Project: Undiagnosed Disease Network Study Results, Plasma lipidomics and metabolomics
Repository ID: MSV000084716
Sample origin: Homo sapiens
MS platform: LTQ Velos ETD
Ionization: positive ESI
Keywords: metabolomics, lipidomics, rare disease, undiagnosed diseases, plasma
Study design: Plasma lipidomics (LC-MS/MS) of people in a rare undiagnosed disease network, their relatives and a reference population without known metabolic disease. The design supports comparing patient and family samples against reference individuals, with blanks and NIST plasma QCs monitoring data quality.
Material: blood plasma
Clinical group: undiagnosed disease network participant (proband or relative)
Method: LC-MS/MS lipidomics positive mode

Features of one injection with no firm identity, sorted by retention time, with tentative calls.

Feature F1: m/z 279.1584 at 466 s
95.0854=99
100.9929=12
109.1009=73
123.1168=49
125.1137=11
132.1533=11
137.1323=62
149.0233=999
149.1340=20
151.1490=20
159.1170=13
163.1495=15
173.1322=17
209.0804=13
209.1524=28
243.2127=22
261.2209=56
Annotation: Tentatively Dibutyl phthalate, CCCCOC(=O)c1ccccc1C(=O)OCCCC or a related isomer (C16H22O4, [M+H]+). Class: Benzene and substituted derivatives.
Ranked candidates for C16H22O4 [M+H]+: Dibutyl phthalate, CCCCOC(=O)c1ccccc1C(=O)OCCCC (0.51) | Diisobutyl phthalate, CC(C)COC(=O)c1ccccc1C(=O)OCC(C)C (0.07) | MEHP, CCCCC(CC)COC(=O)c1ccccc1C(=O)O (0.05) | something else (0.37)
Peaks: 149.0233 C8H5O3+ | 137.1323 C10H17+ | 123.1168 C9H15+ | 109.1009 C8H13+ | 95.0854 C7H11+

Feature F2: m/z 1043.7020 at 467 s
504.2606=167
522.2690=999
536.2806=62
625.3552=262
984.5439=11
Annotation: Composition C52H105N2O14P2+; not identified further. A better scan would help confirm this. Some main peaks are unassigned, so the spectrum may be mixed.

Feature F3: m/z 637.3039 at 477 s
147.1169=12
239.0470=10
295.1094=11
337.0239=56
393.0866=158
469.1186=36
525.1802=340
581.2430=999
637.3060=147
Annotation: Tentative composition C33H51O8P2+. This ion alone may not settle the call.
Peaks: 637.3060 precursor | 581.2430 C29H43O8P2+ loss of C4H8 | 525.1802 C25H35O8P2+ | 393.0866 C15H23O8P2+ | 337.0239 C11H15O8P2+

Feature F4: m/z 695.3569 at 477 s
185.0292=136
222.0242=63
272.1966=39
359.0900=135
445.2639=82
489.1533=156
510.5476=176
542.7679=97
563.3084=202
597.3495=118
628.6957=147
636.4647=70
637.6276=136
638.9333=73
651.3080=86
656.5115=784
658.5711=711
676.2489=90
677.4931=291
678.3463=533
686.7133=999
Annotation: Tentative composition C35H57N2O8P2+. This ion alone may not settle the call. Some main peaks are unassigned, so the spectrum may be mixed.

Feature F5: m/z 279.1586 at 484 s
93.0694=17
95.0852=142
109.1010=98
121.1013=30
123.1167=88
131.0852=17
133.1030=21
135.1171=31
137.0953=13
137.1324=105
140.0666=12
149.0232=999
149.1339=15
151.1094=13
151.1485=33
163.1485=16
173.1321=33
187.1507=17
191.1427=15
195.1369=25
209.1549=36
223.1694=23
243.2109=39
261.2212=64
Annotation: Ion C16H23O4+, likely [M+H]+ of C16H22O4; structure open. Class: Benzene and substituted derivatives.
Ranked candidates for C16H22O4 [M+H]+: Dibutyl phthalate, CCCCOC(=O)c1ccccc1C(=O)OCCCC (0.30) | Diisobutyl phthalate, CC(C)COC(=O)c1ccccc1C(=O)OCC(C)C (0.07) | MEHP, CCCCC(CC)COC(=O)c1ccccc1C(=O)O (0.05) | something else (0.58)
Peaks: 149.0232 C8H5O3+ | 137.1324 C10H17+ | 123.1167 C9H15+ | 109.1010 C8H13+ | 95.0852 C7H11+

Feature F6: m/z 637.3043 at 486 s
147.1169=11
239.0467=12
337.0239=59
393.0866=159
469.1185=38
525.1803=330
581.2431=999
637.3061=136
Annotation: Tentative composition C33H51O8P2+. This ion alone may not settle the call.
Peaks: 637.3061 precursor | 581.2431 C29H43O8P2+ loss of C4H8 | 525.1803 C25H35O8P2+ | 393.0866 C15H23O8P2+ | 337.0239 C11H15O8P2+

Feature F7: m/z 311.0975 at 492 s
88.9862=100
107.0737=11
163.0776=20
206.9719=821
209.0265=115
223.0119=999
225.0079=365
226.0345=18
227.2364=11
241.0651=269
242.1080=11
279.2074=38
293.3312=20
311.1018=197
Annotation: Reads as siloxane background ion. A better scan would help confirm this.

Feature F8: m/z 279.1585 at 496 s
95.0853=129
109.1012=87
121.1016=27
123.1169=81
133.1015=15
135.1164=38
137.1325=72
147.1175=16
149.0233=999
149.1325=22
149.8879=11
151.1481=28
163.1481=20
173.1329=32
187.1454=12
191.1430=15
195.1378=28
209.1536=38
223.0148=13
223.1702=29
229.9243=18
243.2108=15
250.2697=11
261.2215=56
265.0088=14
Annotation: Ion C16H23O4+, likely [M+H]+ of C16H22O4; structure open. Class: Benzene and substituted derivatives.
Ranked candidates for C16H22O4 [M+H]+: Dibutyl phthalate, CCCCOC(=O)c1ccccc1C(=O)OCCCC (0.30) | Diisobutyl phthalate, CC(C)COC(=O)c1ccccc1C(=O)OCC(C)C (0.07) | MEHP, CCCCC(CC)COC(=O)c1ccccc1C(=O)O (0.05) | something else (0.58)
Peaks: 149.0233 C8H5O3+ | 137.1325 C10H17+ | 123.1169 C9H15+ | 109.1012 C8H13+ | 95.0853 C7H11+

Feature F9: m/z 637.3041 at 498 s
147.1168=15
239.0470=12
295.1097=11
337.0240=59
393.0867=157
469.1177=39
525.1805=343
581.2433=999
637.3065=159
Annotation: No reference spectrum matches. Formula candidates: C33H51O8P2+ (score 0.42, explains 100%). Losses from the precursor: C4H8 to 581.2433.

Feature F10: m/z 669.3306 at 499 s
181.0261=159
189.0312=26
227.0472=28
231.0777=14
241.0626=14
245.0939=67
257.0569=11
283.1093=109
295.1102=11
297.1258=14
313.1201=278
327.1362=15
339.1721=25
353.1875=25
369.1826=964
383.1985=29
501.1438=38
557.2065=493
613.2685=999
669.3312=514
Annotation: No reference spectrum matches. Formula candidates: C34H55O9P2+ (score 0.30, explains 100%). Losses from the precursor: C4H8 to 613.2685.

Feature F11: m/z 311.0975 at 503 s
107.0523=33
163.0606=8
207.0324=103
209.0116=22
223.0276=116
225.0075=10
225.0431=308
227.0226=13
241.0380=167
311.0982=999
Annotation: Reads as siloxane background ion.

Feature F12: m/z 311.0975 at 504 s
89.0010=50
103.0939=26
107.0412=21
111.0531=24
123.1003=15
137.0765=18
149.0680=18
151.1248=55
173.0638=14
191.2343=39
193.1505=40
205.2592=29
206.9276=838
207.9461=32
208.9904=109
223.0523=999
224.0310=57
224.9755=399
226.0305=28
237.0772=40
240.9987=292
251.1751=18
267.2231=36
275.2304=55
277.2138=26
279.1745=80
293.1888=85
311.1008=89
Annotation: Reads as siloxane background ion. A better scan would help confirm this.

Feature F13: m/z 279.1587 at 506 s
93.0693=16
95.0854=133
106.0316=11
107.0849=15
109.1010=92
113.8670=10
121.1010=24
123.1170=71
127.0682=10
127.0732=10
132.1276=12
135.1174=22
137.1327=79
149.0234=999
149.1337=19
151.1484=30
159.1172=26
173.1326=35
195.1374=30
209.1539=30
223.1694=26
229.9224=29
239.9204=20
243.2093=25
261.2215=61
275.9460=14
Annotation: Ion C16H23O4+, likely [M+H]+ of C16H22O4; structure open. Class: Benzene and substituted derivatives.
Ranked candidates for C16H22O4 [M+H]+: Dibutyl phthalate, CCCCOC(=O)c1ccccc1C(=O)OCCCC (0.30) | Diisobutyl phthalate, CC(C)COC(=O)c1ccccc1C(=O)OCC(C)C (0.07) | MEHP, CCCCC(CC)COC(=O)c1ccccc1C(=O)O (0.05) | something else (0.58)
Peaks: 149.0234 C8H5O3+ | 137.1327 C10H17+ | 123.1170 C9H15+ | 109.1010 C8H13+ | 95.0854 C7H11+

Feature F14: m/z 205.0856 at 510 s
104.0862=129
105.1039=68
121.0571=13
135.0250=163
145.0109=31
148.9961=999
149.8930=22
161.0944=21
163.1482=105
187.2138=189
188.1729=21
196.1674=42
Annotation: Tentative composition C12H13O3+. A better scan would help confirm this. Some main peaks are unassigned, so the spectrum may be mixed.

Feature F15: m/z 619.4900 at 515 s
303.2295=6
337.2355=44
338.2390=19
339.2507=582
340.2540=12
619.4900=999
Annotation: Tentative composition C36H68NaO6+.
Peaks: 619.4900 precursor | 339.2507 C18H36NaO4+ | 337.2355 C18H34NaO4+

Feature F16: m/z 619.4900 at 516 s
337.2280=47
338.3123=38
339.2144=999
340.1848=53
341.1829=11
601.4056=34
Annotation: Tentative composition C36H68NaO6+. A better scan would help confirm this.
Peaks: 339.2144 C17H32NaO5+

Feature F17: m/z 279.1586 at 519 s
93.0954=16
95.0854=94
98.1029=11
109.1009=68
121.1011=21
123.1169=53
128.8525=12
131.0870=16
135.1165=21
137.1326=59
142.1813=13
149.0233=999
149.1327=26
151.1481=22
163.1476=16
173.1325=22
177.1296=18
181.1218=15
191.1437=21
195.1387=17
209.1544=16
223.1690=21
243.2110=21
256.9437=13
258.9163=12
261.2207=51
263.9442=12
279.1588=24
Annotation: Ion C16H23O4+, likely [M+H]+ of C16H22O4; structure open. Class: Benzene and substituted derivatives.
Ranked candidates for C16H22O4 [M+H]+: Dibutyl phthalate, CCCCOC(=O)c1ccccc1C(=O)OCCCC (0.30) | Diisobutyl phthalate, CC(C)COC(=O)c1ccccc1C(=O)OCC(C)C (0.07) | MEHP, CCCCC(CC)COC(=O)c1ccccc1C(=O)O (0.05) | something else (0.58)
Peaks: 279.1588 precursor | 149.0233 C8H5O3+ | 137.1326 C10H17+ | 123.1169 C9H15+ | 109.1009 C8H13+ | 95.0854 C7H11+

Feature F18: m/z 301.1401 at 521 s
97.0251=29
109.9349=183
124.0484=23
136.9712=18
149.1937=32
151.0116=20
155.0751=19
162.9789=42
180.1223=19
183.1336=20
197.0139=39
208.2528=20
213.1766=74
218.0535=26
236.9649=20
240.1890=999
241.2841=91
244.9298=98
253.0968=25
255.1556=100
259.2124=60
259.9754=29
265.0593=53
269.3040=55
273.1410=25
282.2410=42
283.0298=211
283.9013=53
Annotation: Tentative composition C16H22NaO4+. A better scan would help confirm this.

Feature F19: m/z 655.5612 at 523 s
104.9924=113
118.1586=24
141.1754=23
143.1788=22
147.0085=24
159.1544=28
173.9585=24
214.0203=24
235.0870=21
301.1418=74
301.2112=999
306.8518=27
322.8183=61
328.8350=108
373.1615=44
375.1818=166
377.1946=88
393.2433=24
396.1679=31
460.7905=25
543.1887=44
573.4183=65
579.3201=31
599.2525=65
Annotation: Tentative composition C38H75N2O6+. A better scan would help confirm this.
Peaks: 301.2112 C15H29N2O4+
